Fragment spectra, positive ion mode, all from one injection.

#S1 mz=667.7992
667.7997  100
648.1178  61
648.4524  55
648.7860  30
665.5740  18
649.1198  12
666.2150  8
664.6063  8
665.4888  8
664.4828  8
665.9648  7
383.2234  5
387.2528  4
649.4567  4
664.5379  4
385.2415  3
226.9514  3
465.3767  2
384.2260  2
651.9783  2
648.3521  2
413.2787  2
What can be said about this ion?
Likely inorganic or metal-containing ion. A better scan would help confirm this. RT 11.1 min.

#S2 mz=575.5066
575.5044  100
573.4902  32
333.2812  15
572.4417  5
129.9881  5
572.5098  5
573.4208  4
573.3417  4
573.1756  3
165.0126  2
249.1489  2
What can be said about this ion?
Tentative formulas, best first: C37H67O4+, score 0.22. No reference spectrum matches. RT 11.4 min.

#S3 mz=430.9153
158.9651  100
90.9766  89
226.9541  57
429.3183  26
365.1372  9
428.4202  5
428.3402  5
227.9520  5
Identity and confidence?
Likely inorganic or metal-containing ion. RT 12.0 min.

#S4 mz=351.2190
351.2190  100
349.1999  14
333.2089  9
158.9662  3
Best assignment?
Best ion formula, uncertain: C18H32NaO5+. A better scan would help confirm this. RT 11.0 min.

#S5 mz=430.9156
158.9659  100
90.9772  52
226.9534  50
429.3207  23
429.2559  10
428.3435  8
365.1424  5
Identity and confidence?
Reads as salt cluster ion (C6H6O12Na7+). RT 11.8 min.

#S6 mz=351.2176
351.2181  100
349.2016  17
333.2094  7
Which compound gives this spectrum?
Best ion formula, uncertain: C18H32NaO5+. A better scan would help confirm this. RT 11.6 min.

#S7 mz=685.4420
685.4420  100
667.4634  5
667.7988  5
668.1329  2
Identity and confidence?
Best ion formula, uncertain: C42H63NaO4P+. This ion alone may not settle the call. RT 11.3 min.

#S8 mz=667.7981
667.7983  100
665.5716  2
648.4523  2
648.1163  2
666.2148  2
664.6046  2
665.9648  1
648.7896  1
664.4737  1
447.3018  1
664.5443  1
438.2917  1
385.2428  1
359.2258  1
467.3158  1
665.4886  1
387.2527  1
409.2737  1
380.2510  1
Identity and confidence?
Likely inorganic or metal-containing ion. A better scan would help confirm this. RT 11.2 min.

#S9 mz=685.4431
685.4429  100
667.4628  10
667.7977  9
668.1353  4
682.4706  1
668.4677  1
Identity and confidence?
Best ion formula, uncertain: C42H63NaO4P+. This ion alone may not settle the call. RT 11.3 min.

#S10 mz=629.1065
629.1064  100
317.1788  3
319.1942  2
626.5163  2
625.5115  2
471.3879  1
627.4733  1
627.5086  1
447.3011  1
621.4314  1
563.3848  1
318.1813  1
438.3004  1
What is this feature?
Likely inorganic or metal-containing ion. A better scan would help confirm this. RT 10.8 min.

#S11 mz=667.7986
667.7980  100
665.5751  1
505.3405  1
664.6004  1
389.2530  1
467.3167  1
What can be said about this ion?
Likely inorganic or metal-containing ion. A better scan would help confirm this. RT 11.3 min.

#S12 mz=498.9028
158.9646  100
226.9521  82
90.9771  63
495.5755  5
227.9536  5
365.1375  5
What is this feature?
Reads as salt cluster ion (C7H3O10F6Na6+). RT 12.1 min.

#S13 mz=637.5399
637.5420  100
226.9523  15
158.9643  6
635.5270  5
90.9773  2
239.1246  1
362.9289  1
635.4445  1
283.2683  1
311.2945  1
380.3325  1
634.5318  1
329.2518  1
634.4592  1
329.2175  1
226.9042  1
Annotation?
Likely inorganic or metal-containing ion. RT 11.9 min.

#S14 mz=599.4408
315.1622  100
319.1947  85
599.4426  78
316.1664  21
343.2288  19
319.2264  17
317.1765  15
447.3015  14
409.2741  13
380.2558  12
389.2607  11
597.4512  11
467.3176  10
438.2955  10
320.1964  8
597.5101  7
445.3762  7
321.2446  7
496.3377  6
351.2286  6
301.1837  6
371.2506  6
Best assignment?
Tentative formulas, best first: C36H59N2O5+, score 0.10. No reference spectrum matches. RT 10.5 min.

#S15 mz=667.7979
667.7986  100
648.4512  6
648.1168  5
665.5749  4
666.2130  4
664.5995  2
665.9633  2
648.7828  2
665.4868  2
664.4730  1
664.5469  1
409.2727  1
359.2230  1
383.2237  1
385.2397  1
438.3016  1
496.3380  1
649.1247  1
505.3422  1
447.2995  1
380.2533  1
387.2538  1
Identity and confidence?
Likely inorganic or metal-containing ion. A better scan would help confirm this. RT 11.2 min.

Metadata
Source: Homo sapiens
Mass spectrometer: impact
Sample metadata: material: feces; clinical group: type 1 diabetes; method: C18 reverse phase, positive ESI, Bruker Maxis Impact; extract: methanol-water (1:1)
Data set: SEED Grants - - Fecal
Keywords: GNPS, SEED Grants, Metabolomics, Fecal
Repository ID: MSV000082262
